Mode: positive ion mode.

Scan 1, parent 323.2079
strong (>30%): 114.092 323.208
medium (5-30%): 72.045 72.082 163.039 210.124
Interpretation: Tentative composition C16H27N4O3+. (p = 0.66). Collision energy 27.5.

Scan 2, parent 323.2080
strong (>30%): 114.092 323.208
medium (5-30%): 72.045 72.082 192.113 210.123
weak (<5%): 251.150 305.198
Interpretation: Tentative composition C16H27N4O3+. (p = 0.66). Collision energy 27.5.

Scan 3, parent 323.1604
strong (>30%): 163.039 323.163
medium (5-30%): 72.082 84.081 144.102 145.028 157.108 161.129 193.050 234.113
Interpretation: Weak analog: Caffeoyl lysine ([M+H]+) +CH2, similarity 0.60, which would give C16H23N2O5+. Formula candidates: C16H23N2O5+ (score 0.57, explains 73%). If right, neutral C16H22N2O5, [M+H]+. By mass alone: 161.129 C7H17N2O2+, 144.102 C7H14NO2+, 84.081 C5H10N+. Collision energy 27.5.

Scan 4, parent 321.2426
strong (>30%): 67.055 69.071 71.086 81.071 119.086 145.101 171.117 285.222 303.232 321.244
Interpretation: C20H33O3+; most likely C20H32O3 as [M+H]+. No structure assigned. (p = 0.79). Collision energy 27.5.

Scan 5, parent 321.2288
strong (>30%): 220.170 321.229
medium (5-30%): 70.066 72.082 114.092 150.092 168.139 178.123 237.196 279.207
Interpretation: Tentative composition C17H29N4O2+. (p = 0.51). Collision energy 27.5.

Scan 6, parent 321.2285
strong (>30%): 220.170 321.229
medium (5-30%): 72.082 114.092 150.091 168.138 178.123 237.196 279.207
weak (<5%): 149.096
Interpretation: Tentative composition C17H29N4O2+. (p = 0.51). Collision energy 27.5.

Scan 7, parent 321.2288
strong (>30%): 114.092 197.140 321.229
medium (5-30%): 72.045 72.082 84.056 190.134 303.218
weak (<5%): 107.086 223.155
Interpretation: Tentative composition C17H29N4O2+. (p = 0.73). Collision energy 27.5.

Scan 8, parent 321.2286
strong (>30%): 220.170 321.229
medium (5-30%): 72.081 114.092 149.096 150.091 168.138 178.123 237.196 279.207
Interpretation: Tentative composition C17H29N4O2+. (p = 0.51). Collision energy 27.5.

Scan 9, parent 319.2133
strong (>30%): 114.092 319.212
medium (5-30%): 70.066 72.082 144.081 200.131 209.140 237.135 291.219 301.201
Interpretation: Mass differences fit CO to 291.219. By mass alone: 144.081 C10H10N+, 114.092 C6H12NO+. Collision energy 27.5.

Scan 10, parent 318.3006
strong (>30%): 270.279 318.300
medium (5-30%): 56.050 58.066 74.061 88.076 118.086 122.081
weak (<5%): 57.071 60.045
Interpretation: Tentatively N,N-bis(2-hydroxyethyl)tetradecan-1-amine oxide, CCCCCCCCCCCCCC[N+]([O-])(CCO)CCO or a related isomer (C18H39NO3, [M+H]+). Class: Organonitrogen compounds. (p = 0.68). Collision energy 27.5.
Possible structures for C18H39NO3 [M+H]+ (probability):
- N,N-bis(2-hydroxyethyl)tetradecan-1-amine oxide, CCCCCCCCCCCCCC[N+]([O-])(CCO)CCO 0.68
- not listed 0.32

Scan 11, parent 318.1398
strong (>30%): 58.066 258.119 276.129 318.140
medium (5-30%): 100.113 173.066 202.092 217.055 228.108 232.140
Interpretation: Mass differences fit C2H2O to 276.129, C2H4O2 to 258.119, C3H2O3 to 232.140. By mass alone: 100.113 C6H14N+. Collision energy 27.5.

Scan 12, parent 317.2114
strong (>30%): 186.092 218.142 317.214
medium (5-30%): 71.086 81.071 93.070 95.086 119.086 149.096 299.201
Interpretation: Mass differences fit H2O to 299.201. By mass alone: 149.096 C10H13O+, 119.086 C9H11+, 95.086 C7H11+, 93.070 C7H9+, 81.071 C6H9+. Collision energy 27.5.

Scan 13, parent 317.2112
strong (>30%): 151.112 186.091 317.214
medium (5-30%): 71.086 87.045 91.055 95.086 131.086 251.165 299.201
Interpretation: Mass differences fit H2O to 299.201. By mass alone: 151.112 C10H15O+, 131.086 C10H11+, 95.086 C7H11+, 91.055 C7H7+, 87.045 C4H7O2+. Possible markers: 91.055 (benzyl or tropylium). Collision energy 27.5.

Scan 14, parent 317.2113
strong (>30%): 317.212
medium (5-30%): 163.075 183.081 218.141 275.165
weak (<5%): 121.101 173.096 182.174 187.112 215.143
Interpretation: C20H29O3+; most likely C20H28O3 as [M+H]+. No structure assigned. Collision energy 27.5.

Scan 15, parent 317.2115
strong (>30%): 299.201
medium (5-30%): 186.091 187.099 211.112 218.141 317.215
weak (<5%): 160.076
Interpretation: C20H29O3+; most likely C20H28O3 as [M+H]+. No structure assigned. (p = 0.72). Collision energy 27.5.

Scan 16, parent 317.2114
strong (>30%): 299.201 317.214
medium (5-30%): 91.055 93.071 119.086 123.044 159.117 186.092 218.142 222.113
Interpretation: Mass differences fit H2O to 299.201. By mass alone: 159.117 C12H15+, 123.044 C7H7O2+, 119.086 C9H11+, 93.071 C7H9+, 91.055 C7H7+. Possible markers: 91.055 (benzyl or tropylium). Collision energy 27.5.

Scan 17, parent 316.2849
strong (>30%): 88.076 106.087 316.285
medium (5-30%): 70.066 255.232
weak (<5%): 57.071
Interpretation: [M+H]+ of C18H37NO3; probably N,N-bis(2-hydroxyethyl)tetradecanamide, CCCCCCCCCCCCCC(=O)N(CCO)CCO or a near isomer. Class: Fatty Acyls. (p = 0.73). Collision energy 27.5.
Possible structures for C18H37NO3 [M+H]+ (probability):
- N,N-bis(2-hydroxyethyl)tetradecanamide, CCCCCCCCCCCCCC(=O)N(CCO)CCO 0.73
- not listed 0.27

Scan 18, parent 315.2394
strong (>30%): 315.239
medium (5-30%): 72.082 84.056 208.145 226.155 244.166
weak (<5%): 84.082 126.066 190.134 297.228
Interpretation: C15H31N4O3+; most likely C15H30N4O3 as [M+H]+. No structure assigned. (p = 0.84). Collision energy 27.5.

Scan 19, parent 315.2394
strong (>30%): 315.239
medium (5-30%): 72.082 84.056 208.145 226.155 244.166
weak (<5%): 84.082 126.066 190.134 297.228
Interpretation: C15H31N4O3+; most likely C15H30N4O3 as [M+H]+. No structure assigned. (p = 0.84). Collision energy 27.5.

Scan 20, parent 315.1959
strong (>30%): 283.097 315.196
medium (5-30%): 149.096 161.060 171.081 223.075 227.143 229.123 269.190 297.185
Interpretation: C20H27O3+; most likely C20H26O3 as [M+H]+. No structure assigned. (p = 0.76). Collision energy 27.5.
Possible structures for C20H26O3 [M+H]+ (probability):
- CC(C)c1cc2c(cc1O)C1(C)CCCC3(C)C(=O)OC(C2)C31 0.14
- CC(C)c1cc2c(cc1O)C13CCCC(C)(COC1=O)C3CC2 0.10
- CC(C)c1ccc2c(c1)C(=O)CC1C(C)(OC=O)CCCC21C 0.04
- not listed 0.72

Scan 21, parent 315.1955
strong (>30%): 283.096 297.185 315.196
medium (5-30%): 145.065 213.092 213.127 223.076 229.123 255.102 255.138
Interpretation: The ion is C20H27O3+. (p = 1.00). Collision energy 27.5.

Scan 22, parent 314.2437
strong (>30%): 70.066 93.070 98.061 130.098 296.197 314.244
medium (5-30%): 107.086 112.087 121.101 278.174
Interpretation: By mass alone: 130.098 C5H12N3O+, 121.101 C9H13+, 112.087 C5H10N3+, 107.086 C8H11+, 98.061 C5H8NO+, 93.070 C7H9+. Collision energy 27.5.

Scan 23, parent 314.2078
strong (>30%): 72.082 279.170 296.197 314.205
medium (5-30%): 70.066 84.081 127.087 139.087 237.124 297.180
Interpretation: Mass differences fit H2O to 296.197, H2O + NH3 to 279.170. By mass alone: 139.087 C7H11N2O+, 127.087 C6H11N2O+, 84.081 C5H10N+. Collision energy 27.5.

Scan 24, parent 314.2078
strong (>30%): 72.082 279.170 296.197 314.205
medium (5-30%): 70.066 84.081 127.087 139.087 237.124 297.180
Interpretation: Mass differences fit H2O to 296.197, H2O + NH3 to 279.170. By mass alone: 139.087 C7H11N2O+, 127.087 C6H11N2O+, 84.081 C5H10N+. Collision energy 27.5.

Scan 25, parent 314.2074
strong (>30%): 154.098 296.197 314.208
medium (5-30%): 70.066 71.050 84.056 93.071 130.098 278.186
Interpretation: Tentatively CC(C)=CCCC(C(=O)O)C1CN(CC(O)CCO)C(=N)N1 or a related isomer (C15H27N3O4, [M+H]+). Class: Azoles. (p = 0.52). Collision energy 27.5.
Possible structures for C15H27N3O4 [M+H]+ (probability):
- CC(C)=CCCC(C(=O)O)C1CN(CC(O)CCO)C(=N)N1 0.36
- not listed 0.64

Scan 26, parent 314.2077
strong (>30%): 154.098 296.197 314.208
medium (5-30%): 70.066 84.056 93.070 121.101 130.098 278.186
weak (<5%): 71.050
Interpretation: Tentatively CC(C)=CCCC(C(=O)O)C1CN(CC(O)CCO)C(=N)N1 or a related isomer (C15H27N3O4, [M+H]+). (p = 0.52). Collision energy 27.5.
Possible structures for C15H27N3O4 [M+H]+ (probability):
- CC(C)=CCCC(C(=O)O)C1CN(CC(O)CCO)C(=N)N1 0.36
- not listed 0.64

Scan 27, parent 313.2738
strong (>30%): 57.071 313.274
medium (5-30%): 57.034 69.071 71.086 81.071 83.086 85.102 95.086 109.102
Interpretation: Probably MG 16:0, C19H38O4, as [M+H-H2O]+. (p = 0.84). Collision energy 27.5.

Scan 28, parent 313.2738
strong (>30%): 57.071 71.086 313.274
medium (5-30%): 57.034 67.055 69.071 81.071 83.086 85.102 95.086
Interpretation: Probably MG 16:0, C19H38O4, as [M+H-H2O]+. (p = 0.84). Collision energy 27.5.

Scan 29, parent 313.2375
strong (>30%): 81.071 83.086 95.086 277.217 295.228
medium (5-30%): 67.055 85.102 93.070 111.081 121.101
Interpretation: C18H33O4+; most likely C18H32O4 as [M+H]+. No structure assigned. (p = 0.89). Collision energy 27.5.

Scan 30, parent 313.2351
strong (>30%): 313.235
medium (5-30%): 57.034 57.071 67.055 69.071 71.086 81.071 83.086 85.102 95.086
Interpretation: By mass alone: 95.086 C7H11+, 83.086 C6H11+. Collision energy 27.5.

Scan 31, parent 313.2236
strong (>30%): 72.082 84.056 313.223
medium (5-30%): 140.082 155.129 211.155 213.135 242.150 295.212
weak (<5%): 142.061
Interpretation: Tentative composition C15H29N4O3+. (p = 0.82). Collision energy 27.5.

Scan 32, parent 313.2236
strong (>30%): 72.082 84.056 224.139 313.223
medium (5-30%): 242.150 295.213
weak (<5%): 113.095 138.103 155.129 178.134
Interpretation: Tentative composition C15H29N4O3+. (p = 0.82). Collision energy 27.5.

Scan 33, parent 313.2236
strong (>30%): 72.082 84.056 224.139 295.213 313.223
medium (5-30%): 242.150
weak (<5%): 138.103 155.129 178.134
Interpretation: Tentative composition C15H29N4O3+. (p = 0.82). Collision energy 27.5.

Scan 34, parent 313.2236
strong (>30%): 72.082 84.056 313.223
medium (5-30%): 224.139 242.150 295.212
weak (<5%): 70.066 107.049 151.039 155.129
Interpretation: Tentative composition C15H29N4O3+. (p = 0.82). Collision energy 27.5.

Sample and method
Species named by the depositors: Selaginella moellendorffii
Acquired on: Q Exactive
Study: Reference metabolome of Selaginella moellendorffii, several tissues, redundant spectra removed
